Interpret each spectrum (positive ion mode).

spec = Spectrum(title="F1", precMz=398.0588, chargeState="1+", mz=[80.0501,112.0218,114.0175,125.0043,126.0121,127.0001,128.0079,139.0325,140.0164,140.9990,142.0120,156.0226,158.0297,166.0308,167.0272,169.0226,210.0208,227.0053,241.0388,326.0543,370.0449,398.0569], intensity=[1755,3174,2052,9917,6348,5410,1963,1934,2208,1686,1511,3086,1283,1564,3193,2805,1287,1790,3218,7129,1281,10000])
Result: Fragments with one fitting formula: 80.0501 C5H6N+. No confident formula. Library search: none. Observed at 5.2 min.

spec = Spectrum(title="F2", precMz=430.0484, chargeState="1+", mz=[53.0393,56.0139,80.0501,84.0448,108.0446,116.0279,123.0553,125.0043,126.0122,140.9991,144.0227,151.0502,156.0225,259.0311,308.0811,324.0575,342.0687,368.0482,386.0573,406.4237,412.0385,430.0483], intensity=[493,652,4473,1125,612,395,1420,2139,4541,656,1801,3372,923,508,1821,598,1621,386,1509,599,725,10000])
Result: Precursor loses H2O to 412.0385. Fragments with one fitting formula: 123.0553 C6H7N2O+, 108.0446 C6H6NO+, 84.0448 C4H6NO+, 80.0501 C5H6N+, 53.0393 C4H5+. No confident formula. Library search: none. Observed at 4.8 min.

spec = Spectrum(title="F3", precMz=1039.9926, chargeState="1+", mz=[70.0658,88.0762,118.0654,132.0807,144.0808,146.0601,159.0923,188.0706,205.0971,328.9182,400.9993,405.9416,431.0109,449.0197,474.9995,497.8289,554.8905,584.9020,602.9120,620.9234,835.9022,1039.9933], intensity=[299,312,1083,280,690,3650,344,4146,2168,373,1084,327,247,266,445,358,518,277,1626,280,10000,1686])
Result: Fragments with one fitting formula: 146.0601 C9H8NO+, 144.0808 C10H10N+, 118.0654 C8H8N+. No confident formula. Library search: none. Observed at 5.0 min.

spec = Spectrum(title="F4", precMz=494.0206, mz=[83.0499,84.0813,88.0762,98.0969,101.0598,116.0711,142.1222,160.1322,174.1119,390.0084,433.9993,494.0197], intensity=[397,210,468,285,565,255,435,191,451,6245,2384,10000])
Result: Ion formula probably C16H17KN5O7S2+. This ion alone may not settle the call. Observed at 5.2 min.

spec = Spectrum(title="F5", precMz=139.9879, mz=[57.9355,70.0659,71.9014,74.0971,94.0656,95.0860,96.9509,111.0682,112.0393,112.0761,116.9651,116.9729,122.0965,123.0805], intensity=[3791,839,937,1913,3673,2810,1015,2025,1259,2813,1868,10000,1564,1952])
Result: No confident formula. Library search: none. Observed at 5.8 min.

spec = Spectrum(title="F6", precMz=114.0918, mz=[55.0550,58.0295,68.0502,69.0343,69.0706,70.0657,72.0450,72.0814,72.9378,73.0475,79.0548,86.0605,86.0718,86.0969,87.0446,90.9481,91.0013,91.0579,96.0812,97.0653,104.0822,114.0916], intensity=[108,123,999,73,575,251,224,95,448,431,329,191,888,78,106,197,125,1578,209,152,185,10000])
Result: Likely formula C6H11NO ([M+H]+, ion C6H12NO+). Observed at 5.4 min.

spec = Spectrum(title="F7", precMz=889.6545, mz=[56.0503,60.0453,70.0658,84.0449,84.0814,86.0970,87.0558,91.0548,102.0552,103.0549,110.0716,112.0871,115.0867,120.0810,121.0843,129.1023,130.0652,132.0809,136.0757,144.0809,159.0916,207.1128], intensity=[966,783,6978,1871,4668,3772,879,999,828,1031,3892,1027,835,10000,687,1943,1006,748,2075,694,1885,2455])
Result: Fragments with one fitting formula: 144.0809 C10H10N+, 136.0757 C8H10NO+, 132.0809 C9H10N+, 130.0652 C9H8N+, 129.1023 C6H13N2O+, 120.0810 C8H10N+, 115.0867 C5H11N2O+, 112.0871 C5H10N3+, 110.0716 C5H8N3+, 103.0549 C8H7+, 102.0552 C4H8NO2+, 91.0548 C7H7+, 87.0558 C3H7N2O+, 86.0970 C5H12N+, 84.0814 C5H10N+, 84.0449 C4H6NO+, 70.0658 C4H8N+. No confident formula. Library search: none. Observed at 5.6 min.

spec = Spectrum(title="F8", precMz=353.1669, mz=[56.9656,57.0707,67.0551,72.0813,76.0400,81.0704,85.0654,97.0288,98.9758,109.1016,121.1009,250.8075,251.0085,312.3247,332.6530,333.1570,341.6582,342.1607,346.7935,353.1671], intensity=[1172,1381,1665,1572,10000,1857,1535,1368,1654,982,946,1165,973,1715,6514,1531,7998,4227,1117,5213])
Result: Fragments with one fitting formula: 109.1016 C8H13+, 97.0288 C5H5O2+, 85.0654 C5H9O+, 81.0704 C6H9+, 76.0400 C2H6NO2+, 72.0813 C4H10N+. No confident formula. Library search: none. Observed at 6.6 min.

spec = Spectrum(title="F9", precMz=371.2273, chargeState="1+", mz=[87.0446,89.0603,125.0044,126.0123,133.0859,144.0226,177.1120,221.1393,227.0052,239.1494,283.1762,327.1992,345.0857,371.2270], intensity=[439,10000,600,876,4775,491,2144,457,249,228,516,448,493,8384], annotation=["C4H7O2+","C4H9O2+ from *CCOCCO","","","C6H13O3+ from *CCOCCOCCO","","C8H17O4+ from *CCOCCOCCOCCO","C10H21O5+ from *CCOCCOCCOCCOCCO","","","C12H27O7+ from *OCCOCCOCCOCCOCCOCCO","","","C16H35O9+ precursor"])
Result: Likely Octaethylene glycol, OCCOCCOCCOCCOCCOCCOCCOCCO (C16H34O9, [M+H]+). Likely class: Organooxygen compounds. Estimated probability 0.90. Observed at 5.1 min.
Candidates for C16H34O9 [M+H]+, with the chance of each: Octaethylene glycol, OCCOCCOCCOCCOCCOCCOCCOCCO 90%; something else 10%

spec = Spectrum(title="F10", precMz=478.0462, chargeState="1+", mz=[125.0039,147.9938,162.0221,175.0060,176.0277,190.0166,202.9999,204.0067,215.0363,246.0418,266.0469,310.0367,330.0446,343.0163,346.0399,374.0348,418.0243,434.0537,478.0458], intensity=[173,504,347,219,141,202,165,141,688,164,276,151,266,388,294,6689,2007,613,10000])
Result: The ion is C16H17N5NaO7S2+. This ion alone may not settle the call. Observed at 5.2 min.

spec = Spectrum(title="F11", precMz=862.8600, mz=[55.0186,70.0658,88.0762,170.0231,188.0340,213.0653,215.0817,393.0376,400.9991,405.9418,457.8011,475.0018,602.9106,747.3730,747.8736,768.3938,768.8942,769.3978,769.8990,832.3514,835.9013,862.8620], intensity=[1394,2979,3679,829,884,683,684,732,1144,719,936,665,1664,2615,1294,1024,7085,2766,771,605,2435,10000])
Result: Fragments with one fitting formula: 88.0762 C4H10NO+, 70.0658 C4H8N+. No confident formula. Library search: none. Observed at 4.7 min.

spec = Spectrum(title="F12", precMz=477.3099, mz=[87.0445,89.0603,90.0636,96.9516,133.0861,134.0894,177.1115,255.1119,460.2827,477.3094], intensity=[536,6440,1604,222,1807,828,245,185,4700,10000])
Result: [M+NH4]+ of C20H42O11; best candidate, uncertain: decaethylene glycol, OCCOCCOCCOCCOCCOCCOCCOCCOCCOCCO. What was isolated is the M+1 isotope of that ion. Estimated probability 0.54. Observed at 5.2 min.

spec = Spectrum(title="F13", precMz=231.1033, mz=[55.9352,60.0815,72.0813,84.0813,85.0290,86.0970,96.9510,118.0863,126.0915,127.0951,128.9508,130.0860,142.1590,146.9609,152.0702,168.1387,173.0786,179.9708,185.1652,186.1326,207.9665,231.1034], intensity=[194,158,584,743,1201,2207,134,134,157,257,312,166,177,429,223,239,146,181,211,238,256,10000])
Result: Fragments with one fitting formula: 168.1387 C10H18NO+, 85.0290 C4H5O2+, 60.0815 C3H10N+. No confident formula. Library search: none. Observed at 4.9 min.

spec = Spectrum(title="F14", precMz=676.3358, chargeState="1+", mz=[70.0659,81.0704,84.0814,85.0654,86.0968,95.0861,105.0704,108.0118,119.0857,120.0809,126.0221,133.1011,135.1169,147.1166,175.1483,184.0742,321.2572,339.2684,464.2823,482.2934,500.3040,658.3231], intensity=[381,636,481,476,464,438,414,563,363,641,10000,374,483,467,377,457,395,944,1348,3225,5200,492], annotation=["","C6H9+","C5H10N+","C5H9O+","C5H12N+","C7H11+","C8H9+","C2H6NO2S+","","C8H10N+","C2H8NO3S+","","C10H15+","C11H15+","","","","C24H35O+","C29H38NO4+","C29H40NO5+","C29H42NO6+",""])
Result: Likely formula C32H53NO12S ([M+H]+, ion C32H54NO12S+). Estimated probability 0.75. Observed at 6.7 min.

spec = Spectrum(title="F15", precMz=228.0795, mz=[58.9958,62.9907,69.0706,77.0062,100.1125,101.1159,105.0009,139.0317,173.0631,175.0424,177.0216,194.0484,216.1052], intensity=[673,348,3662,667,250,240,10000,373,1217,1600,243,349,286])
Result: Fragments with one fitting formula: 69.0706 C5H9+. Tentative formulas, best first: C9H14N3O2S+ 0.44. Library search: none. Observed at 5.0 min.

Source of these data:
Sample origin: Homo sapiens
Study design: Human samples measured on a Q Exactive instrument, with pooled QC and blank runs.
Method: Q Exactive
Data set: data grenoble-08-06-2020-blabla
Keywords: chu
MassIVE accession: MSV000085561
